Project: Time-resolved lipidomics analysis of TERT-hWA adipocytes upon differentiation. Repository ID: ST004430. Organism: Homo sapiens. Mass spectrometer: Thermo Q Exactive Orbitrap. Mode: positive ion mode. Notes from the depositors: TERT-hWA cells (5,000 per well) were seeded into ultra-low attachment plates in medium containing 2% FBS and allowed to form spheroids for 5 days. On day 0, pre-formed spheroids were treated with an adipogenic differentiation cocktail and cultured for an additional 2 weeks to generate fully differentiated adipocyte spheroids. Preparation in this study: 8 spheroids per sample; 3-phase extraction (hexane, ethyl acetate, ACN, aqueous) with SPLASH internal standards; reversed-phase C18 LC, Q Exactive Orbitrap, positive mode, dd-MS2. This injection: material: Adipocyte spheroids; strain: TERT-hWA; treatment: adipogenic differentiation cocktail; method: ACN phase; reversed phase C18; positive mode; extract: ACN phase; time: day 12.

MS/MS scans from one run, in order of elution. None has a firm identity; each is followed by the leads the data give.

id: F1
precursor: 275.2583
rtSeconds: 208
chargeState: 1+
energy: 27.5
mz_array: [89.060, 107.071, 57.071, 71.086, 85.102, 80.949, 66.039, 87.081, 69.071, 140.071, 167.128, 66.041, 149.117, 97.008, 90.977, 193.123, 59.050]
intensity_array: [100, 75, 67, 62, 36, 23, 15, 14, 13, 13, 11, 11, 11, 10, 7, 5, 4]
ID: [M+H]+ of C16H34O3; probably 2-(2-dodecoxyethoxy)ethanol, CCCCCCCCCCCCOCCOCCO or a near isomer.
Fragment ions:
- m/z 57.071 C4H9+
- m/z 59.050 C3H7O+
- m/z 69.071 C5H9+
- m/z 71.086 C5H11+
- m/z 85.102 C6H13+
- m/z 87.081 C5H11O+
- m/z 107.071 C4H11O3+
- m/z 149.117 C7H17O3+
Structure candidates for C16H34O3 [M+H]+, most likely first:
- 2-(2-dodecoxyethoxy)ethanol, CCCCCCCCCCCCOCCOCCO, p=0.74
- other, p=0.26

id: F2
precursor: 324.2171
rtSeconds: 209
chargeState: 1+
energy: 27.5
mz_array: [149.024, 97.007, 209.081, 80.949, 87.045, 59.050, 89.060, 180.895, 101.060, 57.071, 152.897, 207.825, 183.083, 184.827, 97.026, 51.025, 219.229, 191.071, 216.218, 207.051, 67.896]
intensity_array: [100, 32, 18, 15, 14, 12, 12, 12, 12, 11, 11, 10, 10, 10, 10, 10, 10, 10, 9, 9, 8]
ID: Likely formula C18H26O4 ([M+NH4]+, ion C18H30NO4+). This scan alone may not settle the call.
Fragment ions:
- m/z 57.071 C4H9+
- m/z 59.050 C3H7O+
- m/z 87.045 C4H7O2+
- m/z 101.060 C5H9O2+
- m/z 149.024 C8H5O3+
- m/z 209.081 C11H13O4+

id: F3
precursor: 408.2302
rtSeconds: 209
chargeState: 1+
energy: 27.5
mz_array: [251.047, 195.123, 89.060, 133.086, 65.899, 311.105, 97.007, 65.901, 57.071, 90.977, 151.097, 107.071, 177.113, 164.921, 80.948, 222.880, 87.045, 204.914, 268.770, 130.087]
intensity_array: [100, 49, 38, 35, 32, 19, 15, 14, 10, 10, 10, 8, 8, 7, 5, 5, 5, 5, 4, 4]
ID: Fragments with one fitting formula: 151.097 C6H15O4+, 133.086 C6H13O3+, 107.071 C4H11O3+, 89.060 C4H9O2+. Commonly read as 133.086 (polyethylene glycol unit), 89.060 (polyethylene glycol unit), though other structures fit. The spectrum may be mixed.

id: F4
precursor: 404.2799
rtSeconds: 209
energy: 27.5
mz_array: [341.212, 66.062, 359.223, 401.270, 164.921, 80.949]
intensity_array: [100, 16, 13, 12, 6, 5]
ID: Ion formula probably C24H38NO4+.
Fragment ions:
- m/z 341.212 C22H29O3+ (loss of C2H9NO)
- m/z 359.223 C22H31O4+ (loss of C2H7N)

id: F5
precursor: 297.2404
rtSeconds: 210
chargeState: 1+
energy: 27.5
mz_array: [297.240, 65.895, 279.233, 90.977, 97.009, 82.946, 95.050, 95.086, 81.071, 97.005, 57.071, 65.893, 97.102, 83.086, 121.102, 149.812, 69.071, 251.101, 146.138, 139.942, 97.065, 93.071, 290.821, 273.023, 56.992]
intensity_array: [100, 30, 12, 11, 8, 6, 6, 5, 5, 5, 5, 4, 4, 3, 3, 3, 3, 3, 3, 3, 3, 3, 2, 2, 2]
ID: The ion is C16H34NaO3+. This ion alone may not settle the call.

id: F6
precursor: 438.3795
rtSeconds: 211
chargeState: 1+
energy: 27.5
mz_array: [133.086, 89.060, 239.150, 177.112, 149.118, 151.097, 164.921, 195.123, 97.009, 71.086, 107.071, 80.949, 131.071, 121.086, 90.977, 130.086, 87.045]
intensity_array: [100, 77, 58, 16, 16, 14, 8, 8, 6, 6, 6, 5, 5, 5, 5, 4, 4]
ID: Likely formula C23H48O6 ([M+NH4]+, ion C23H52NO6+). Likely class: Organooxygen compounds.
Fragment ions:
- m/z 71.086 C5H11+
- m/z 87.045 C4H7O2+
- m/z 107.071 C4H11O3+
- m/z 121.086 C5H13O3+
- m/z 131.071 C6H11O3+
- m/z 149.118 C7H17O3+
- m/z 151.097 C6H15O4+
- m/z 195.123 C8H19O5+
- m/z 239.150 C10H23O6+
Structure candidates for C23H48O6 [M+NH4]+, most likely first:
- 2-[2-[2-[2-(2-tridecoxyethoxy)ethoxy]ethoxy]ethoxy]ethanol, CCCCCCCCCCCCCOCCOCCOCCOCCOCCO, p=0.13
- CCCCCCCCCCCC(C)OCCOCCOCCOCCOCCO (in silico), p=0.08
- CCCCCCCC(CCCCC)OCCOCCOCCOCCOCCO, p=0.03
- other, p=0.76

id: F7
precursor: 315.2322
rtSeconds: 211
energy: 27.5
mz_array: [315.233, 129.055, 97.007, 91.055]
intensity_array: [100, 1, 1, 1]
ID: The ion is C21H31O2+. This scan alone may not settle the call.

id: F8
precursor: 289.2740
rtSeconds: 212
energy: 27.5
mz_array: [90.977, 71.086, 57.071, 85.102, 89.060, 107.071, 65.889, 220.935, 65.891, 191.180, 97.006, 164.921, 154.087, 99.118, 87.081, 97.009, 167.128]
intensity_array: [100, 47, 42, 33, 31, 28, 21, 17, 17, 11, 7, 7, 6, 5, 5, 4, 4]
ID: Likely formula C17H36O3 ([M+H]+, ion C17H37O3+). Likely class: Organooxygen compounds.
Fragment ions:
- m/z 57.071 C4H9+
- m/z 71.086 C5H11+
- m/z 85.102 C6H13+
- m/z 87.081 C5H11O+
- m/z 99.118 C7H15+
- m/z 107.071 C4H11O3+
- m/z 191.180 C14H23+ (loss of C3H14O3)
Structure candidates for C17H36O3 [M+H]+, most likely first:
- 2-(2-tridecoxyethoxy)ethanol, CCCCCCCCCCCCCOCCOCCO, p=0.30
- 2-[2-(11-methyldodecoxy)ethoxy]ethanol, CC(C)CCCCCCCCCCOCCOCCO, p=0.04
- other, p=0.66

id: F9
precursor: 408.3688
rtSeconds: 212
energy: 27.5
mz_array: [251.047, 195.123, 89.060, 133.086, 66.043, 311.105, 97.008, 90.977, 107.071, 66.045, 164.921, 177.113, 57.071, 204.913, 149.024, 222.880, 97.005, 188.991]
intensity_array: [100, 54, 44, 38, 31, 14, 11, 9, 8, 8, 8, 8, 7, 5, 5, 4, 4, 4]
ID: Ion formula probably C22H50NO5+. Some main peaks are unassigned, so the spectrum may be mixed. The spectrum may be mixed.

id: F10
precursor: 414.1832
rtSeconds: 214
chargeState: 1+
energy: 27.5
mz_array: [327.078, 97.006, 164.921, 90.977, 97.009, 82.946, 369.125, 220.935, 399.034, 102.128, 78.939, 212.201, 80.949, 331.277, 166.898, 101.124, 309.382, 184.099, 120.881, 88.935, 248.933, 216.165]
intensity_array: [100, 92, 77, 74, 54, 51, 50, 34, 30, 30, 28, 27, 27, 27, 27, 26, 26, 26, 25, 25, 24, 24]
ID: Mass differences fit C2H7N to 369.125. Fragments with one fitting formula: 102.128 C6H16N+.

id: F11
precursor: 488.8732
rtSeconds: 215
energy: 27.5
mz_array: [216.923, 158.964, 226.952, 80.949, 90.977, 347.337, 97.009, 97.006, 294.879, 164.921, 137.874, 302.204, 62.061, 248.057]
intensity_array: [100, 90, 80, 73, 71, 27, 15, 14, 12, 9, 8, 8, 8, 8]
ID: Reads as inorganic or metal-containing ion.

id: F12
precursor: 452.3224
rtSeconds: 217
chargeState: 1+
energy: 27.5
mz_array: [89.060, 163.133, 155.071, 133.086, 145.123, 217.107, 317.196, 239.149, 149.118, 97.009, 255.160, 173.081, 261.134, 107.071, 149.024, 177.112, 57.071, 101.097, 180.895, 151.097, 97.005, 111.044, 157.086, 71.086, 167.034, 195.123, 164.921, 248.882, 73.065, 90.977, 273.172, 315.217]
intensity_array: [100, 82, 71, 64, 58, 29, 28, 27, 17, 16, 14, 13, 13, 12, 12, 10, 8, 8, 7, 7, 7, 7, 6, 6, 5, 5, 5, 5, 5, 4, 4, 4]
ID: Likely Bis[2-(2-butoxyethoxy)ethyl] hexandioate, CCCCOCCOCCOC(=O)CCCCC(=O)OCCOCCOCCCC (C22H42O8, [M+NH4]+).
Fragment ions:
- m/z 57.071 C4H9+ (*CCCC)
- m/z 71.086 C5H11+
- m/z 73.065 C4H9O+ (*OCCCC)
- m/z 89.060 C4H9O2+
- m/z 101.097 C6H13O+ (*CCOCCCC)
- m/z 107.071 C4H11O3+
- m/z 111.044 C6H7O2+
- m/z 133.086 C6H13O3+
- m/z 145.123 C8H17O2+ (*CCOCCOCCCC)
- m/z 149.024 C8H5O3+
- m/z 149.118 C7H17O3+
- m/z 151.097 C6H15O4+
- m/z 155.071 C8H11O3+
- m/z 157.086 C8H13O3+
- m/z 163.133 C8H19O3+ (*OCCOCCOCCCC)
- m/z 167.034 C8H7O4+
- m/z 173.081 C8H13O4+
- m/z 177.112 C8H17O4+
- m/z 195.123 C8H19O5+
- m/z 217.107 C10H17O5+
- m/z 239.149 C10H23O6+
Structure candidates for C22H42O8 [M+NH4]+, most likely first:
- Bis[2-(2-butoxyethoxy)ethyl] hexandioate, CCCCOCCOCCOC(=O)CCCCC(=O)OCCOCCOCCCC, p=0.71
- other, p=0.29

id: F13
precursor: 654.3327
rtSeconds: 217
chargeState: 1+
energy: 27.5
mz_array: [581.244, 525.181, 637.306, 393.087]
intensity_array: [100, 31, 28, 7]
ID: Ion formula probably C33H54NO8P2+.
Fragment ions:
- m/z 393.087 C15H23O8P2+
- m/z 525.181 C25H35O8P2+
- m/z 581.244 C29H43O8P2+ (loss of C4H11N)
- m/z 637.306 C33H51O8P2+ (loss of NH3)
Structure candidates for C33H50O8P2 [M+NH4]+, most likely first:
- CC(C)(C)c1ccc(OP2(=O)OCC3(CO2)COP(=O)(Oc2ccc(C(C)(C)C)cc2C(C)(C)C)OC3)c(C(C)(C)C)c1, p=0.33
- other, p=0.67

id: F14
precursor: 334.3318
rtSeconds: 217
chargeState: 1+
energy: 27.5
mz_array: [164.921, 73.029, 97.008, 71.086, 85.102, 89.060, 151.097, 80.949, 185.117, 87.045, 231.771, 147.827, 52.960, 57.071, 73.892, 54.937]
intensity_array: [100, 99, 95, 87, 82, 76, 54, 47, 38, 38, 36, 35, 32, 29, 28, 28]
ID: Ion formula probably C19H44NO3+. This scan alone may not settle the call. Some main peaks are unassigned, so the spectrum may be mixed.

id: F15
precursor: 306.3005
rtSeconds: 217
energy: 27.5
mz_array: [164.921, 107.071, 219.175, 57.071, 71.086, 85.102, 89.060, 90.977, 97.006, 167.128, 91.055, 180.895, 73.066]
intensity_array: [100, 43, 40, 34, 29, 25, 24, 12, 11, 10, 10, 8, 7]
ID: Likely formula C17H36O3 ([M+NH4]+, ion C17H40NO3+). Some main peaks are unassigned, so the spectrum may be mixed.

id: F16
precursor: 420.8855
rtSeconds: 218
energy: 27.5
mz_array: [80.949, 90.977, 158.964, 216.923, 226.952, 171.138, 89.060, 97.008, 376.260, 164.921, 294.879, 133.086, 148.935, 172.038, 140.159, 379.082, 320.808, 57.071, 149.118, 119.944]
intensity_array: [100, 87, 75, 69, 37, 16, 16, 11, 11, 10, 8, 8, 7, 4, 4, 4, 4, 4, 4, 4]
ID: Reads as inorganic or metal-containing ion.
